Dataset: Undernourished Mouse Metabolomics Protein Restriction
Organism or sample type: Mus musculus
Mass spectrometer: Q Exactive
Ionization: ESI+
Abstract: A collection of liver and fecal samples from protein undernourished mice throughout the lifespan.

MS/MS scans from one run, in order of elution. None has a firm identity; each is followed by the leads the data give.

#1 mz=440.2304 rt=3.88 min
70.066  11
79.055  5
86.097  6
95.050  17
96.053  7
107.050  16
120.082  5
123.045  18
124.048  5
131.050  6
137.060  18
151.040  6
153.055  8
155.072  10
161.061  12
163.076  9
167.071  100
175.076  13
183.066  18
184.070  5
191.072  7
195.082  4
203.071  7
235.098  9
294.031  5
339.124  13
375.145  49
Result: Likely formula C22H30O8 ([M+NH4]+, ion C22H34NO8+). Confidence 0.83.
Ranked candidates for C22H30O8 [M+NH4]+: 5,5'-Dimethoxysecoisolariciresinol, COc1cc(CC(CO)C(CO)Cc2cc(OC)c(O)c(OC)c2)cc(OC)c1O (31%); none of these (69%)
Peak formulas, by exact mass: 79.055: C6H7+; 95.050: C6H7O+; 107.050: C7H7O+; 123.045: C7H7O2+; 131.050: C9H7O+; 137.060: C8H9O2+; 151.040: C8H7O3+; 153.055: C8H9O3+; 155.072: C8H11O3+; 161.061: C10H9O2+; 163.076: C10H11O2+; 167.071: C9H11O3+; 175.076: C11H11O2+; 183.066: C9H11O4+; 191.072: C11H11O3+; 195.082: C14H11O+; 203.071: C12H11O3+; 235.098: C13H15O4+

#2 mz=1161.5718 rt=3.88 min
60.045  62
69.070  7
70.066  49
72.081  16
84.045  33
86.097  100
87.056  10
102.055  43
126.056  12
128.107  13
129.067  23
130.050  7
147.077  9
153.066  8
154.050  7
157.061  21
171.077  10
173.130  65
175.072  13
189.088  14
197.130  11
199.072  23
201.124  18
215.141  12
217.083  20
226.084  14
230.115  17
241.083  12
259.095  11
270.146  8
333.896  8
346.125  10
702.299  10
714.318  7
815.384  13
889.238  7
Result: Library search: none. Formula: undetermined. By mass alone: 173.130 C8H17N2O2+, 171.077 C7H11N2O3+, 157.061 C6H9N2O3+, 147.077 C5H11N2O3+, 130.050 C5H8NO3+, 129.067 C5H9N2O2+, 126.056 C6H8NO2+, 102.055 C4H8NO2+, 87.056 C3H7N2O+, 86.097 C5H12N+, 84.045 C4H6NO+, 72.081 C4H10N+, 70.066 C4H8N+, 69.070 C5H9+, 60.045 C2H6NO+.

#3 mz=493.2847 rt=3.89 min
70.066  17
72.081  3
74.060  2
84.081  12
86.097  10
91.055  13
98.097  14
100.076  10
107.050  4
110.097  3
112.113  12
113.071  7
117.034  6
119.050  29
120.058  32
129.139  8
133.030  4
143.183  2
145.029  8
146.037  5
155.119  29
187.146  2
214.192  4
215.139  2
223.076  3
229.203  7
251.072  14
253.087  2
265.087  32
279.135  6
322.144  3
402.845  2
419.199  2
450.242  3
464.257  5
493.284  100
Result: Likely formula C28H36N4O4 ([M+H]+, ion C28H37N4O4+). Confidence 0.76.
Ranked candidates for C28H36N4O4 [M+H]+: O=C1C2c3cc(ccc3OC2c2ccc(O)cc2)C2CC(O)=NCCCN1CCCCNCCCN2 (24%); O=C1CC2NCCCNCCCCN(CCCN1)C(=O)C=Cc1ccc(O)c(c1)Oc1ccc2cc1 (20%); O=C1CC2NCCCNCCCCN(CCCN1)C(=O)C1c3c(cccc32)OC1c1ccc(O)cc1 (6%); O=C1CC2NCCCCNCCCN(CCCN1)C(=O)C1c3cc2ccc3OC1c1ccc(O)cc1 (3%); none of these (47%)
Peak formulas, by exact mass: 70.066: C4H8N+; 72.081: C4H10N+; 74.060: C3H8NO+; 84.081: C5H10N+; 86.097: C5H12N+; 91.055: C7H7+; 98.097: C6H12N+; 100.076: C5H10NO+; 107.050: C7H7O+; 110.097: C7H12N+; 112.113: C7H14N+; 113.071: C5H9N2O+; 117.034: C8H5O+; 119.050: C8H7O+; 120.058: C8H8O+•; 129.139: C7H17N2+; 133.030: C8H5O2+; 145.029: C9H5O2+; 146.037: C9H6O2+•; 155.119: C8H15N2O+; 187.146: C9H19N2O2+; 214.192: C11H24N3O+; 215.139: C10H19N2O3+; 223.076: C15H11O2+; 229.203: C11H25N4O+; 251.072: C16H11O3+; 253.087: C16H13O3+; 265.087: C17H13O3+; 279.135: C14H19N2O4+; 322.144: C20H20NO3+; 419.199: C25H27N2O4+; 450.242: C26H32N3O4+; 464.257: C27H34N3O4+; 493.284: precursor

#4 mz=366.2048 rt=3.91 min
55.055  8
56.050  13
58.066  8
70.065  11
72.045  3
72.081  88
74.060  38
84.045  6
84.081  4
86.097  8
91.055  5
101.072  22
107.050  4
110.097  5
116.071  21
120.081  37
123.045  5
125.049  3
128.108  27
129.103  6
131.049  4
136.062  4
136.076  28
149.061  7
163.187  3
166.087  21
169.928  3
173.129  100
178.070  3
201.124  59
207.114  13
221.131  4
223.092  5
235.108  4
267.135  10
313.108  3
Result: Tentatively Thr-Val-Phe, CC(C)C(NC(=O)C(N)C(C)O)C(=O)NC(Cc1ccccc1)C(=O)O or a related isomer (C18H27N3O5, [M+H]+). Class: Polypeptides. Confidence 0.53.
Ranked candidates for C18H27N3O5 [M+H]+: Val-Thr-Phe, CC(C)C(N)C(=O)NC(C(=O)NC(Cc1ccccc1)C(=O)O)C(C)O (26%); Thr-Val-Phe, CC(C)C(NC(=O)C(N)C(C)O)C(=O)NC(Cc1ccccc1)C(=O)O (8%); none of these (66%)
Peak formulas, by exact mass: 55.055: C4H7+; 56.050: C3H6N+; 58.066: C3H8N+; 70.065: C4H8N+; 72.081: C4H10N+; 74.060: C3H8NO+; 84.045: C4H6NO+; 86.097: C5H12N+; 91.055: C7H7+; 101.072: C4H9N2O+; 110.097: C7H12N+; 116.071: C5H10NO2+; 120.081: C8H10N+; 123.045: C7H7O2+; 128.108: C7H14NO+; 129.103: C6H13N2O+; 136.076: C8H10NO+; 149.061: C9H9O2+; 166.087: C9H12NO2+; 173.129: C8H17N2O2+; 201.124: C9H17N2O3+; 207.114: C11H15N2O2+; 267.135: C13H19N2O4+

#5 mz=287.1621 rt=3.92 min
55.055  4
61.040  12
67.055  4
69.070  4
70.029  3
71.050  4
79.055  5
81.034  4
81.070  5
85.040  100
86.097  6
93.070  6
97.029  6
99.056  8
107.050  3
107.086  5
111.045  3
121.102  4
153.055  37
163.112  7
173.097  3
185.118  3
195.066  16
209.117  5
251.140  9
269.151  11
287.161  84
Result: Tentative composition C13H23N2O5+. A better scan would help confirm this. Confidence 0.71.
Peak formulas, by exact mass: 55.055: C4H7+; 67.055: C5H7+; 79.055: C6H7+; 81.070: C6H9+; 85.040: C3H5N2O+; 86.097: C5H12N+; 93.070: C7H9+; 97.029: C5H5O2+; 99.056: C4H7N2O+; 107.086: C8H11+; 153.055: C8H9O3+; 163.112: C11H15O+; 195.066: C10H11O4+; 251.140: C13H19N2O3+; 269.151: C13H21N2O4+; 287.161: precursor

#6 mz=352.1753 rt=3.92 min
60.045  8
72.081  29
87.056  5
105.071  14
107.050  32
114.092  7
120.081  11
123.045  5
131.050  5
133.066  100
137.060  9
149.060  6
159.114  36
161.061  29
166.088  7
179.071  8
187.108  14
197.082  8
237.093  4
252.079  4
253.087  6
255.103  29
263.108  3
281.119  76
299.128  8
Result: Tentative composition C16H27NNaO6+. This ion alone may not settle the call. Confidence 0.53.
Peak formulas, by exact mass: 60.045: C2H6NO+; 72.081: C4H10N+; 105.071: C8H9+; 107.050: C7H7O+; 114.092: C6H12NO+; 120.081: C8H10N+; 123.045: C7H7O2+; 131.050: C9H7O+; 133.066: C9H9O+; 137.060: C8H9O2+; 149.060: C9H9O2+; 161.061: C10H9O2+; 166.088: C9H12NO2+; 179.071: C10H11O3+; 197.082: C10H13O4+

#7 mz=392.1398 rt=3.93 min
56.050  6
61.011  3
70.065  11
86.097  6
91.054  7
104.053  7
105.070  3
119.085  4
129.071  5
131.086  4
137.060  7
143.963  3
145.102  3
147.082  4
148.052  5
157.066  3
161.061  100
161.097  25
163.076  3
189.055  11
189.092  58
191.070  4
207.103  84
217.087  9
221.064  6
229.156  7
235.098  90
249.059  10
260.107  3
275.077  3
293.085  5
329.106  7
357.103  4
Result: Tentative composition C16H26NO8S+. Confidence 0.69.
Peak formulas, by exact mass: 91.054: C7H7+; 119.085: C9H11+; 129.071: C10H9+; 137.060: C8H9O2+; 147.082: C10H11O+; 161.061: C10H9O2+; 161.097: C11H13O+; 189.055: C11H9O3+; 189.092: C12H13O2+; 207.103: C12H15O3+; 217.087: C13H13O3+; 235.098: C13H15O4+; 249.059: C13H13O3S+; 293.085: C15H17O4S+

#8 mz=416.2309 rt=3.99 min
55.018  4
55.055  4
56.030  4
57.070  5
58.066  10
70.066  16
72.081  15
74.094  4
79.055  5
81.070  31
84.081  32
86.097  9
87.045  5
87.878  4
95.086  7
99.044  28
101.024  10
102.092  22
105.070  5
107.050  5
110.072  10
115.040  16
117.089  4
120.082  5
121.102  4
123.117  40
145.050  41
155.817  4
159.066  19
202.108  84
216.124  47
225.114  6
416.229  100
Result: Likely formula C20H33NO8 ([M+H]+, ion C20H34NO8+). Confidence 0.79.
Ranked candidates for C20H33NO8 [M+H]+: COC(=O)CCC(=O)OC1CC(C)(C)N(CCOC(=O)CCC(=O)O)C(C)(C)C1 (in silico) (18%); none of these (82%)
Peak formulas, by exact mass: 55.018: C3H3O+; 55.055: C4H7+; 57.070: C4H9+; 58.066: C3H8N+; 70.066: C4H8N+; 72.081: C4H10N+; 79.055: C6H7+; 81.070: C6H9+; 84.081: C5H10N+; 86.097: C5H12N+; 87.045: C4H7O2+; 95.086: C7H11+; 99.044: C5H7O2+; 101.024: C4H5O3+; 102.092: C5H12NO+; 105.070: C8H9+; 107.050: C7H7O+; 115.040: C5H7O3+; 120.082: C8H10N+; 121.102: C9H13+; 123.117: C9H15+; 145.050: C6H9O4+; 159.066: C7H11O4+; 202.108: C9H16NO4+; 216.124: C10H18NO4+; 225.114: C12H17O4+; 416.229: precursor

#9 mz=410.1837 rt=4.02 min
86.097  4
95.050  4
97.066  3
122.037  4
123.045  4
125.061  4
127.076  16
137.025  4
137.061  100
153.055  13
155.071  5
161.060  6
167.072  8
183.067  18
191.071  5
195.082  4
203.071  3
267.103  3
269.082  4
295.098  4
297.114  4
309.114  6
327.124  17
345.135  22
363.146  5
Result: Likely formula C20H24O8 ([M+NH4]+, ion C20H28NO8+). Confidence 0.88.
Ranked candidates for C20H24O8 [M+NH4]+: Massoniresinol, COc1cc(CC2(O)COC(c3ccc(O)c(OC)c3)C2(O)CO)ccc1O (9%); COc1cc(C2Oc3c(OC)cc(C(O)C(O)CO)cc3C2CO)ccc1O (6%); none of these (85%)
Peak formulas, by exact mass: 127.076: C7H11O2+; 137.061: C8H9O2+; 153.055: C8H9O3+; 155.071: C8H11O3+; 161.060: C10H9O2+; 167.072: C9H11O3+; 183.067: C9H11O4+; 191.071: C11H11O3+; 297.114: C18H17O4+; 309.114: C19H17O4+; 327.124: C19H19O5+; 345.135: C19H21O6+; 363.146: C19H23O7+

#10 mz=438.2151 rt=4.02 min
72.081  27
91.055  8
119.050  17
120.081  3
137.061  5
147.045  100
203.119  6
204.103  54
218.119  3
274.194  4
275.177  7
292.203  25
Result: Tentative composition C22H32NO8+. A better scan would help confirm this. Confidence 0.78.
Peak formulas, by exact mass: 91.055: C7H7+; 119.050: C8H7O+; 137.061: C8H9O2+; 147.045: C9H7O2+; 204.103: C12H14NO2+

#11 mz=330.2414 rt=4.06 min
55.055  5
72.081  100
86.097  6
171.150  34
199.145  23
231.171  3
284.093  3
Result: Tentatively Val-Val-Ile, CCC(C)C(NC(=O)C(NC(=O)C(N)C(C)C)C(C)C)C(=O)O or a related isomer (C16H31N3O4, [M+H]+). Class: Polypeptides. Confidence 0.52.
Ranked candidates for C16H31N3O4 [M+H]+: Val-Val-Ile, CCC(C)C(NC(=O)C(NC(=O)C(N)C(C)C)C(C)C)C(=O)O (21%); Val-Ile-Val, CCC(C)C(NC(=O)C(N)C(C)C)C(=O)NC(C(=O)O)C(C)C (13%); none of these (66%)
Peak formulas, by exact mass: 55.055: C4H7+; 72.081: C4H10N+; 86.097: C5H12N+; 171.150: C9H19N2O+; 199.145: C10H19N2O2+

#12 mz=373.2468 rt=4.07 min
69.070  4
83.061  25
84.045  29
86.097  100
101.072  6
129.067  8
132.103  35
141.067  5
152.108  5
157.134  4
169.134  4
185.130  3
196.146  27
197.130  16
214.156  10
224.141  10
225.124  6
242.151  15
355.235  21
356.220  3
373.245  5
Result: Tentatively Gln-Leu-Ile, CCC(C)C(NC(=O)C(CC(C)C)NC(=O)C(N)CCC(N)=O)C(=O)O or a related isomer (C17H32N4O5, [M+H]+). Confidence 0.52.
Ranked candidates for C17H32N4O5 [M+H]+: Gln-Ile-Leu, CCC(C)C(NC(=O)C(N)CCC(N)=O)C(=O)NC(CC(C)C)C(=O)O (8%); Gln-Leu-Ile, CCC(C)C(NC(=O)C(CC(C)C)NC(=O)C(N)CCC(N)=O)C(=O)O (5%); Gln-Leu-Leu, CC(C)CC(NC(=O)C(CC(C)C)NC(=O)C(N)CCC(N)=O)C(=O)O (5%); none of these (82%)
Peak formulas, by exact mass: 83.061: C4H7N2+; 84.045: C4H6NO+; 86.097: C5H12N+; 101.072: C4H9N2O+; 129.067: C5H9N2O2+; 132.103: C6H14NO2+; 141.067: C6H9N2O2+; 152.108: C9H14NO+; 169.134: C9H17N2O+; 196.146: C10H18N3O+; 197.130: C10H17N2O2+; 214.156: C10H20N3O2+; 224.141: C11H18N3O2+; 225.124: C11H17N2O3+; 242.151: C11H20N3O3+; 355.235: C17H31N4O4+; 373.245: precursor

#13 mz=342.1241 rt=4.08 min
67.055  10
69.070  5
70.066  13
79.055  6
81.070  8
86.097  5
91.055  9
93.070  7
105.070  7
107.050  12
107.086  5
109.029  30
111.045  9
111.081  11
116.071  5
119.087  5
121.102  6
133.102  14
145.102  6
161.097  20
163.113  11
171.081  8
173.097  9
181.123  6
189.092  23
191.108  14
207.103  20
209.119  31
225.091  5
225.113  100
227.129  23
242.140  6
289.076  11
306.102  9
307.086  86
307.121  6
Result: Tentative composition C12H24NO8S+.

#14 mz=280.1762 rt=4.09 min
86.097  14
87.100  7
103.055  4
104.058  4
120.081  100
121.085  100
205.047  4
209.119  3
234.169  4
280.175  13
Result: Tentatively H-Ile-Phe, CCC(C)C(N)C(=O)NC(Cc1ccccc1)C(=O)O or a related isomer (C15H22N2O3, [M+H]+). Class: Carboxylic acids and derivatives. The selected precursor is its M+1 isotope peak. Confidence 0.66.

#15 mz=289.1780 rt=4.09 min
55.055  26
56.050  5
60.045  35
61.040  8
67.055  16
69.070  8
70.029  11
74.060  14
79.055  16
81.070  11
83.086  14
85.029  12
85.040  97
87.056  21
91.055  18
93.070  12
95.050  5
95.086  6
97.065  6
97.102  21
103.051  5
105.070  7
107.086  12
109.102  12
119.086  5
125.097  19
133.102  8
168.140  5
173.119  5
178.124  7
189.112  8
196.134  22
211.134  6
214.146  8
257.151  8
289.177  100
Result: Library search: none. Candidate ion formulas, none certain: C13H25N2O5+ 0.49. By mass alone: 173.119 C9H17O3+, 133.102 C10H13+, 125.097 C8H13O+, 109.102 C8H13+, 107.086 C8H11+, 105.070 C8H9+, 103.051 C3H7N2O2+, 97.102 C7H13+, 97.065 C6H9O+, 95.086 C7H11+, 93.070 C7H9+, 91.055 C7H7+, 87.056 C3H7N2O+, 85.040 C3H5N2O+, 85.029 C4H5O2+, 83.086 C6H11+, 81.070 C6H9+, 79.055 C6H7+, 74.060 C3H8NO+, 70.029 C3H4NO+, 69.070 C5H9+, 67.055 C5H7+, 60.045 C2H6NO+, 55.055 C4H7+.
